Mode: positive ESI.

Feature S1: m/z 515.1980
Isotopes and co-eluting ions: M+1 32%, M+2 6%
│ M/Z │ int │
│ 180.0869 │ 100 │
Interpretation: Ranked ion formulas (unconfirmed): C24H32N2NaO9+ 0.11. Retention time: 7.6 min.

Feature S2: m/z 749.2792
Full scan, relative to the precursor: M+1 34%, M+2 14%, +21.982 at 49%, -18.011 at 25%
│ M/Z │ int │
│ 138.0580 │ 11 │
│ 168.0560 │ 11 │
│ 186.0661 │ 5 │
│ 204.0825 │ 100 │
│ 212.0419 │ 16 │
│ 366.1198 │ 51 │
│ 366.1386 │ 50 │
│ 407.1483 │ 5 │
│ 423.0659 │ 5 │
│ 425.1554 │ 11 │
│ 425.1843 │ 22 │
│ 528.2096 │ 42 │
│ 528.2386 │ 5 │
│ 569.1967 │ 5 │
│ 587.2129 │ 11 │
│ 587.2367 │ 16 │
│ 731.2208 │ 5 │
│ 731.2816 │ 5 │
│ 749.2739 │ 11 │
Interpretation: Ion C28H49N2O21+, likely [M+H]+ of C28H48N2O21; structure open. (p = 0.71). Retention time: 7.6 min.
Chance of each structure for C28H48N2O21 [M+H]+: beta-Galp-(1->3)-[beta-Galp-(1->4)-GlcpNAc-(1->6)]-GalpNAc, CC(=O)NC1C(OCC2OC(O)C(NC(C)=O)C(OC3OC(CO)C(O)C(O)C3O)C2O)OC(CO)C(OC2OC(CO)C(O)C(O)C2O)C1O: 0.10 | CC(=O)NC1C(OC2C(O)C(CO)OC(OCC3OC(O)C(NC(C)=O)C(OC4OC(CO)C(O)C(O)C4O)C3O)C2O)OC(CO)C(O)C1O: 0.06 | CC(=O)NC1C(OC2C(CO)OC(OC3C(O)C(CO)OC(OC4C(CO)OC(O)C(O)C4O)C3NC(C)=O)C(O)C2O)OC(CO)C(O)C1O: 0.05 | CC(=O)NC1C(OC2C(CO)OC(OC3C(CO)OC(OCC4OC(O)C(O)C(O)C4O)C(O)C3O)C(NC(C)=O)C2O)OC(CO)C(O)C1O: 0.04 | CC(=O)NC1C(OC2C(O)C(CO)OC(OC3C(O)C(CO)OC(OC4C(CO)OC(O)C(O)C4O)C3O)C2NC(C)=O)OC(CO)C(O)C1O: 0.03 | none of these: 0.72
Annotated peaks: m/z 204.0825 C15H10N+ | m/z 366.1198 C17H20NO8+ | m/z 366.1386 C14H24NO10+ | m/z 528.2096 C17H38NO17+ | m/z 528.2386 C25H38NO11+ | m/z 749.2739 C28H49N2O21+ precursor

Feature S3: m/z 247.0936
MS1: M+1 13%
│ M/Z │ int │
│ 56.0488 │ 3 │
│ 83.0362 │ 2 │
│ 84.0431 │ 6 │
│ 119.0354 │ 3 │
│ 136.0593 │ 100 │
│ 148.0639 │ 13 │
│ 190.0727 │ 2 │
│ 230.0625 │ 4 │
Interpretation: Best ion formula, uncertain: C10H11N6O2+. Much of the strong signal is not assigned to this ion. Retention time: 7.6 min.

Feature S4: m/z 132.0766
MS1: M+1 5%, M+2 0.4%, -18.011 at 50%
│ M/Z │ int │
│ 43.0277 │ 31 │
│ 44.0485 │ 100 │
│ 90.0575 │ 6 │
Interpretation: [M+H]+ of C4H9N3O2; probably Creatine, CN(CC(=O)O)C(=N)N or a near isomer. Class: Carboxylic acids and derivatives. (p = 0.74). Retention time: 7.6 min.
Chance of each structure for C4H9N3O2 [M+H]+: Creatine, CN(CC(=O)O)C(=N)N: 0.45 | none of these: 0.55
Annotated peaks: m/z 44.0485 C2H6N+ (loss of C2H4N2O2)

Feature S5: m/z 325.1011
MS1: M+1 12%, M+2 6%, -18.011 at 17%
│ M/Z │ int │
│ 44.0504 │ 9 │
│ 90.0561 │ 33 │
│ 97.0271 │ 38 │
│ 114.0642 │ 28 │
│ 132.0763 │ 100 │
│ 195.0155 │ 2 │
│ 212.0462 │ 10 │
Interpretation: Fragments with one fitting formula: 90.0561 C3H8NO2+, 44.0504 C2H6N+. Retention time: 7.6 min.

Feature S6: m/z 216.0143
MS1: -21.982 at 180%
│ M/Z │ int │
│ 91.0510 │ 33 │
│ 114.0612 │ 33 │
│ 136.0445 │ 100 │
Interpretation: Best ion formula, uncertain: C4H8N3NaO4P+. Much of the strong signal is not assigned to this ion. Retention time: 7.6 min.

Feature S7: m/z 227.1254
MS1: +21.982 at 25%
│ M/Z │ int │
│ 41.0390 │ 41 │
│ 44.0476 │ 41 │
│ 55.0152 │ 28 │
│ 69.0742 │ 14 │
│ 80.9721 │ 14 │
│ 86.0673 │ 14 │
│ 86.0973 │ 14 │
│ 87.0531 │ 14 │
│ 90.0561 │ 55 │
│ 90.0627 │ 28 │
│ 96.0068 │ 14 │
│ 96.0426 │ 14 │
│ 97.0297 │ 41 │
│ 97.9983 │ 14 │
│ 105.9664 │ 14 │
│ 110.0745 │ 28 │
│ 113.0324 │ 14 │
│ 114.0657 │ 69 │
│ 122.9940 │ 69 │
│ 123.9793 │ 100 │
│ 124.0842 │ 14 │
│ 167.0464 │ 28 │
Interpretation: Best ion formula, uncertain: C8H15N6O2+. This ion alone may not settle the call. Much of the strong signal is not assigned to this ion. Retention time: 7.6 min.

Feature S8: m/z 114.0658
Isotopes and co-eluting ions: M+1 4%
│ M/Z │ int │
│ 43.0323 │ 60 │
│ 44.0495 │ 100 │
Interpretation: Likely Creatine, CN(CC(=O)O)C(=N)N (C4H9N3O2, [M+H-H2O]+). Class: Carboxylic acids and derivatives. This ion alone may not settle the call. (p = 0.81). Retention time: 7.6 min.
Annotated peaks: m/z 44.0495 C2H6N+ (loss of C2H2N2O)

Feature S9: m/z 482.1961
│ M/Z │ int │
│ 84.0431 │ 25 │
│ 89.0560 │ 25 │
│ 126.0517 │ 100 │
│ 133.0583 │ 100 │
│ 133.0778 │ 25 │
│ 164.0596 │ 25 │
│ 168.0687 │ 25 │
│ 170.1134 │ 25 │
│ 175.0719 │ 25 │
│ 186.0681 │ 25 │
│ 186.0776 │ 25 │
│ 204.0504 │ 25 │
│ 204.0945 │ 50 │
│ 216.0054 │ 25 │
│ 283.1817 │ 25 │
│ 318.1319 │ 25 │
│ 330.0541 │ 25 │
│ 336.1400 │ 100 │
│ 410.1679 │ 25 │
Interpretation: Ion C18H32N3O12+, likely [M+H]+ of C18H31N3O12; structure open. A better scan would help confirm this. (p = 0.84). Retention time: 7.6 min.
Chance of each structure for C18H31N3O12 [M+H]+: CC(=O)NC1C(NC(=O)CC(N)C(=O)O)OC(COC2OC(C)C(O)C(O)C2O)C(O)C1O: 0.27 | CC(=O)NC1C(O)C(O)C(CO)OC1N(C(CC(N)=O)C(=O)O)C1OC(C)C(O)C(O)C1O: 0.03 | none of these: 0.70
Annotated peaks: m/z 84.0431 C4H6NO+ | m/z 175.0719 C6H11N2O4+ | m/z 186.0776 C8H12NO4+ | m/z 204.0504 C7H10NO6+ | m/z 336.1400 C12H22N3O8+ | m/z 410.1679 C16H28NO11+ (loss of C2H4N2O)

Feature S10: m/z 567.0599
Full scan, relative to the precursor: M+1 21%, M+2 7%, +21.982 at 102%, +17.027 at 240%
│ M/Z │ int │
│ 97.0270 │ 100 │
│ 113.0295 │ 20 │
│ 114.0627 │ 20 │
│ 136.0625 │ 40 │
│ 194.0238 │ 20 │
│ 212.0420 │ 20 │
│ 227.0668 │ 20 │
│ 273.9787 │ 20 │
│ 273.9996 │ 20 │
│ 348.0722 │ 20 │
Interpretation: Tentatively Uridine diphosphate glucose, O=c1nc(O)ccn1C1OC(COP(=O)(O)OP(=O)(O)OC2OC(CO)C(O)C(O)C2O)C(O)C1O or a related isomer (C15H24N2O17P2, [M+H]+). Class: Pyrimidine nucleotides. (p = 0.56). Retention time: 7.5 min.
Chance of each structure for C15H24N2O17P2 [M+H]+: Uridine diphosphate glucose, O=c1nc(O)ccn1C1OC(COP(=O)(O)OP(=O)(O)OC2OC(CO)C(O)C(O)C2O)C(O)C1O: 0.56 | O=c1ccn(C2OC(COP(=O)(O)OP(=O)(O)OC3OC(C(O)CO)C(O)C3O)C(O)C2O)c(=O)[nH]1: 0.13 | O=c1ccn(C2OC(COP(=O)(O)OP(=O)(O)OCC3(O)OC(CO)C(O)C3O)C(O)C2O)c(=O)[nH]1: 0.03 | none of these: 0.28
Annotated peaks: m/z 97.0270 C5H5O2+

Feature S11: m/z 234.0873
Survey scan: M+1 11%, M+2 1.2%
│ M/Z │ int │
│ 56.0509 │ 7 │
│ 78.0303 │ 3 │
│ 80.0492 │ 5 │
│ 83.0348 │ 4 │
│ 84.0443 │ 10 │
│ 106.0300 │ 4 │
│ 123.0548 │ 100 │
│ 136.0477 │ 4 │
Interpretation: Ranked ion formulas (unconfirmed): C11H12N3O3+ 0.88. Top candidate: [M+H]+ of C11H11N3O3. Assuming C11H12N3O3+: assigned ions: 123.0548 C6H7N2O+, 84.0443 C4H6NO+, 80.0492 C5H6N+, 56.0509 C3H6N+. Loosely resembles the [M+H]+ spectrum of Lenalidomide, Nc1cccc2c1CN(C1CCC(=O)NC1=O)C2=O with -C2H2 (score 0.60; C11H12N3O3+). Retention time: 7.7 min.

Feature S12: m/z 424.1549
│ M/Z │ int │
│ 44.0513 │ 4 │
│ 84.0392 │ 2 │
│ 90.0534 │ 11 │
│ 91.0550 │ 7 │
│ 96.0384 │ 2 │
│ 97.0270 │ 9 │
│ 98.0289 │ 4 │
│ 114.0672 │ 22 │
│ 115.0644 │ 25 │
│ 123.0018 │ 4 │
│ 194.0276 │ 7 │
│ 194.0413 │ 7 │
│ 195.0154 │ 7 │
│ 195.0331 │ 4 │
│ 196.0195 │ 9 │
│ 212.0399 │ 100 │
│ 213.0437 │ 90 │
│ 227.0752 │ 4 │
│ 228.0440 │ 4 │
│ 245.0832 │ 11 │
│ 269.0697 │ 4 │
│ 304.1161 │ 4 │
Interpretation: Fragments with one fitting formula: 91.0550 C7H7+, 90.0534 C3H8NO2+. The spectrum may be mixed. Retention time: 7.6 min.

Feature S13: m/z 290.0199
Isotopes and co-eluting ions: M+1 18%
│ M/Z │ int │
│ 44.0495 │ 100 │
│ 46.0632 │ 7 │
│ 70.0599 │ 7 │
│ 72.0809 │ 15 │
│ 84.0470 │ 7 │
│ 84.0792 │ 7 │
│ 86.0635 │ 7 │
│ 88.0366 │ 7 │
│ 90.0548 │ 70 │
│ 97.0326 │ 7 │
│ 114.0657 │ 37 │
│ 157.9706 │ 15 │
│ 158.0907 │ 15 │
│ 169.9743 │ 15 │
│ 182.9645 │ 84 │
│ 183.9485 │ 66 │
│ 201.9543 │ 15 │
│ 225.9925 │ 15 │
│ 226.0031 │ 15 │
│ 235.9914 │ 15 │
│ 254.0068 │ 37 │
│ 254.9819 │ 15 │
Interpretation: Precursor loses H2O + NH3 to 254.9819, CH2O2 + H2O to 226.0031. Fragments with one fitting formula: 90.0548 C3H8NO2+, 84.0792 C5H10N+, 72.0809 C4H10N+, 44.0495 C2H6N+. Retention time: 7.6 min.

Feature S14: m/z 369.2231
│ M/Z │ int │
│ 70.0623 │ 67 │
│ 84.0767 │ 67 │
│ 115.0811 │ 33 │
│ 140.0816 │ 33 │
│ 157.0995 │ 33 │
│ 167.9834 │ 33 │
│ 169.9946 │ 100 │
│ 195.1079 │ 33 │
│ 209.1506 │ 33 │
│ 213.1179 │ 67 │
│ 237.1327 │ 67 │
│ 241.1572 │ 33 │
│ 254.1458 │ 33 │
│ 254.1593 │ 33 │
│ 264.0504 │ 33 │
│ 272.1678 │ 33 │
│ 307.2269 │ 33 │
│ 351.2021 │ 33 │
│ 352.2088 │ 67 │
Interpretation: Tentatively H-arg-pro-pro-oh sulfate salt, NC(N)=NCCCC(N)C(=O)N1CCCC1C(=O)N1CCCC1C(=O)O or a related isomer (C16H28N6O4, [M+H]+). (p = 0.59). Retention time: 7.6 min.
Chance of each structure for C16H28N6O4 [M+H]+: H-arg-pro-pro-oh sulfate salt, NC(N)=NCCCC(N)C(=O)N1CCCC1C(=O)N1CCCC1C(=O)O: 0.59 | none of these: 0.41
Annotated peaks: m/z 140.0816 C6H10N3O+ | m/z 157.0995 C12H13+ | m/z 195.1079 C5H15N4O4+ | m/z 254.1593 C11H20N5O2+ | m/z 307.2269 C15H27N6O+ (loss of CH2O3)

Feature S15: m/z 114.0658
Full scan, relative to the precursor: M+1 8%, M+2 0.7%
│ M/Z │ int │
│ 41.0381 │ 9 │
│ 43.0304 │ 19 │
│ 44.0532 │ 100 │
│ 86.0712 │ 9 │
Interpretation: Composition C4H8N3O+; not identified further. Possibly formed in the source. Much of the strong signal is not assigned to this ion. Retention time: 7.6 min.

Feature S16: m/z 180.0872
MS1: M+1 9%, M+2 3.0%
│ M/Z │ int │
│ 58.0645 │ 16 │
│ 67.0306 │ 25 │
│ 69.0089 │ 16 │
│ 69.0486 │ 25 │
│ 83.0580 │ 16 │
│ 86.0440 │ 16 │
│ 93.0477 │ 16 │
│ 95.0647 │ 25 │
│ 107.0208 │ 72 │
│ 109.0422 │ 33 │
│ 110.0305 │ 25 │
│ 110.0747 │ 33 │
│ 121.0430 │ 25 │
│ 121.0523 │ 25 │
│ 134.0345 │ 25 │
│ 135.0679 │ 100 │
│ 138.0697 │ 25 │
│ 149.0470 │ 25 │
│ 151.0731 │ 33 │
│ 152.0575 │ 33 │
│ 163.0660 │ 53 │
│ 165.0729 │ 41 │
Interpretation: Best ion formula, uncertain: C7H10N5O+. A better scan would help confirm this. Much of the strong signal is not assigned to this ion. Retention time: 7.6 min.

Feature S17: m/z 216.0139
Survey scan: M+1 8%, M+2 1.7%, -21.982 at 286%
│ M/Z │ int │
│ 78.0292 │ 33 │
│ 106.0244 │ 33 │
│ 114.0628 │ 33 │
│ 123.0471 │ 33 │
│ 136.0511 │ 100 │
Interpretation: Best ion formula, uncertain: C4H8N3NaO4P+. Much of the strong signal is not assigned to this ion. Retention time: 7.6 min.

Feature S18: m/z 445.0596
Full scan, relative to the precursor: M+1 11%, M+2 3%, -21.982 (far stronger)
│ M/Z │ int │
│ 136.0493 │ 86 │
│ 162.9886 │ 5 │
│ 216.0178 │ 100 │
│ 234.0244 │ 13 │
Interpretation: Best ion formula, uncertain: C8H20N6NaO10P2+. Class: Carboxylic acids and derivatives. (p = 0.84). Retention time: 7.6 min.
Chance of each structure for C4H10N3O5P [2M+Na]+: Phosphocreatine, CN(CC(=O)O)C(=N)NP(=O)(O)O: 0.30 | none of these: 0.70

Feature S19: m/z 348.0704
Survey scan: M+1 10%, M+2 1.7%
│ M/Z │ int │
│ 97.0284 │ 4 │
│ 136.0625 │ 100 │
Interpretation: Tentatively adenosine 5'-monophosphate, Nc1ncnc2c1ncn2C1OC(COP(=O)(O)O)C(O)C1O or a related isomer (C10H14N5O7P, [M+H]+). (p = 0.65). Retention time: 7.5 min.
Chance of each structure for C10H14N5O7P [M+H]+: adenosine 5'-monophosphate, Nc1ncnc2c1ncn2C1OC(COP(=O)(O)O)C(O)C1O: 0.48 | none of these: 0.52

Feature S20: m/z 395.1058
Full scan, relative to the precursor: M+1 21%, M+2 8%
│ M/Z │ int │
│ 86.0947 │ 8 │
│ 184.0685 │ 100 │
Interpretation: Ranked ion formulas (unconfirmed): C19H18F3N2O2S+ 0.13. Retention time: 7.6 min.

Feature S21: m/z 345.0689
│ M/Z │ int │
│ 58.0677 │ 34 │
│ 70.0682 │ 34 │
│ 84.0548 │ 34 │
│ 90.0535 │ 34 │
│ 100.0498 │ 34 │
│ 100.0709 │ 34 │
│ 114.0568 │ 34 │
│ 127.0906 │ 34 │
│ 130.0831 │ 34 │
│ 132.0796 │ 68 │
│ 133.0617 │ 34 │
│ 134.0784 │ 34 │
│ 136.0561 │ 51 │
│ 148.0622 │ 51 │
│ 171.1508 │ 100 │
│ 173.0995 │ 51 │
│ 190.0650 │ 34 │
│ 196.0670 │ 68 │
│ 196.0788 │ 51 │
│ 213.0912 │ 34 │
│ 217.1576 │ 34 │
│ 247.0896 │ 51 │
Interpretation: Best ion formula, uncertain: C11H18N2NaO7S+. This ion alone may not settle the call. (p = 0.61). Retention time: 7.6 min.
Annotated peaks: m/z 90.0535 C3H8NO2+ | m/z 173.0995 C9H17OS+ | m/z 190.0650 C9H13NNaS+ | m/z 196.0788 C10H14NOS+ | m/z 247.0896 C7H16N2NaO6+ (loss of C4H2OS)

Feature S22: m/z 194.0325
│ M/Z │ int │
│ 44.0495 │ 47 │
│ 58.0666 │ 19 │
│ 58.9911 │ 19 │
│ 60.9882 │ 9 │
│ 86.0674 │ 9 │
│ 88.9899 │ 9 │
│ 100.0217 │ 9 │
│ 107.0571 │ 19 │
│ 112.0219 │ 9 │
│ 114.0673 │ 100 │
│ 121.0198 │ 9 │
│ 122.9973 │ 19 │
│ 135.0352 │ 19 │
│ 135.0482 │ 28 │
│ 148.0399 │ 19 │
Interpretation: Composition C4H9N3O4P+; not identified further. (p = 0.93). Retention time: 7.6 min.
Chance of each structure: Phosphocreatine, CN(CC(=O)O)C(=N)NP(=O)(O)O as [M+H-H2O]+: 0.30 | Phosphocreatinine, CN1CC(=O)NC1=NP(=O)(O)O as [M+H]+: 0.30 | none of these: 0.40
Annotated peaks: m/z 44.0495 C2H6N+ | m/z 58.0666 C3H8N+ | m/z 114.0673 C4H8N3O+ (loss of HPO3)

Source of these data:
Organism: Homo sapiens
MS platform: ABI Sciex 6600 TripleTOF
Material: Cultured cells
Genotype: circLARP2 knockout
Strain: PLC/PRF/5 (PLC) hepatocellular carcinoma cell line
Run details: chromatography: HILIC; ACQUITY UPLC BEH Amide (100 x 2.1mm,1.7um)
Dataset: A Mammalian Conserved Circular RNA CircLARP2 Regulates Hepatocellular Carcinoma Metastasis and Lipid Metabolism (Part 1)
